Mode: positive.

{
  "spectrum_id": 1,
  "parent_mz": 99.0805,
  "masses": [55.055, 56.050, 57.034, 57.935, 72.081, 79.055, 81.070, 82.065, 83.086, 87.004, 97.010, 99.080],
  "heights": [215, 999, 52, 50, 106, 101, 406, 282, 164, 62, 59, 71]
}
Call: C6H11O+; most likely C6H10O as [M+H]+. No structure assigned. The spectrum may be mixed. Retention time: 3.8 min. Energy setting: 30.

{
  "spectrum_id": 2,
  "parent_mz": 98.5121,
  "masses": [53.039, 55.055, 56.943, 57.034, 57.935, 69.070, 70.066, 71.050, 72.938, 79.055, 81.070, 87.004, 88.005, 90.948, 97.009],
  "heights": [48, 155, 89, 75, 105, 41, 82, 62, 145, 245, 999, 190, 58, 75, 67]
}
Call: Unassigned. Retention time: 3.8 min. Energy setting: 30.

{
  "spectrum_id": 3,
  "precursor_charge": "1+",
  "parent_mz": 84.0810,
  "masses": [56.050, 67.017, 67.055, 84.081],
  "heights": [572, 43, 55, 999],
  "label": ["C3H6N+ (C2H4 lost)", "", "C5H7+ (NH3 lost)", "C5H10N+ precursor"]
}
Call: C5H10N+; most likely C5H9N as [M+H]+. No structure assigned. Retention time: 3.8 min. Energy setting: 30.
Ranked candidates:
- Pentanenitrile, CCCCC#N as [M+H]+ 0.08
- Prolinol, OCC1CCCN1 as [M+H-H2O]+ 0.03
- none of these 0.89

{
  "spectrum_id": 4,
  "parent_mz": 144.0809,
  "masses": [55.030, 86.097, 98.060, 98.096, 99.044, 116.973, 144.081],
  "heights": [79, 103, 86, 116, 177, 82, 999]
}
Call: Best ion formula, uncertain: C10H10N+. A better scan would help confirm this. Retention time: 3.8 min. Energy setting: 30.

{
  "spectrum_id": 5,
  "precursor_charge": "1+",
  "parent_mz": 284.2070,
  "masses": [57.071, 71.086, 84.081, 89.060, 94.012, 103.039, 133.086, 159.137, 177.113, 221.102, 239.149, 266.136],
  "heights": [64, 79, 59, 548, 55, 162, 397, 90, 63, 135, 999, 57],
  "label": ["C4H9+", "C5H11+", "", "C4H9O2+", "", "C4H7O3+", "", "C9H19O2+", "", "", "C10H23O6+ (C2H7N lost)", ""]
}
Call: Tentatively 3,6,9,12,15-Pentaoxaheptadecan-1-ol, CCOCCOCCOCCOCCOCCO (C12H26O6, [M+NH4]+). Class: Organooxygen compounds. Retention time: 3.9 min. Energy setting: 30.
Ranked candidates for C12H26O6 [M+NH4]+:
- 3,6,9,12,15-Pentaoxaheptadecan-1-ol, CCOCCOCCOCCOCCOCCO 0.52
- none of these 0.48

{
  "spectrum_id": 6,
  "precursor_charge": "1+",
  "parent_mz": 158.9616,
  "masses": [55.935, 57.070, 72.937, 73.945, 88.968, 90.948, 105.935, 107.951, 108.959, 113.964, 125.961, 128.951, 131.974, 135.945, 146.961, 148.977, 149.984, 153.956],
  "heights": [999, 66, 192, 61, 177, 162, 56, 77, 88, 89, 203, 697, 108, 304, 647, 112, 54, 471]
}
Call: Likely inorganic or metal-containing ion. Retention time: 3.8 min. Energy setting: 30.

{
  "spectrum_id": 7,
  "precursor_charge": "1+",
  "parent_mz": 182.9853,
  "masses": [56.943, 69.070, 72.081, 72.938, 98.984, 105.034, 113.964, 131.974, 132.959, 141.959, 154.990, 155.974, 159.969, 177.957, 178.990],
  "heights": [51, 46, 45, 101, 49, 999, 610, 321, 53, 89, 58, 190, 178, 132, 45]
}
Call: Likely inorganic or metal-containing ion. Retention time: 3.8 min. Energy setting: 30.

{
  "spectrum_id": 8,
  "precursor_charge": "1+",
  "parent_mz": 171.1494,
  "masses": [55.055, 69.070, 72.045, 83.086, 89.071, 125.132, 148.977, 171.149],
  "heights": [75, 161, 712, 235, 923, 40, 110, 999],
  "label": ["C4H7+", "C5H9+", "C3H6NO+ (C6H13N lost)", "C6H11+ (C3H8N2O lost)", "C3H9N2O+ (C6H10 lost)", "", "", "C9H19N2O+ precursor"]
}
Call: C9H19N2O+; most likely C9H18N2O as [M+H]+. No structure assigned. Retention time: 3.8 min. Energy setting: 30.
Ranked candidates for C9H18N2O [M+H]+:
- 3-Cyclohexyl-1,1-dimethylurea, CN(C)C(=O)NC1CCCCC1 0.28
- none of these 0.72

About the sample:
Acquired on: Thermo Scientific Q Exactive Plus
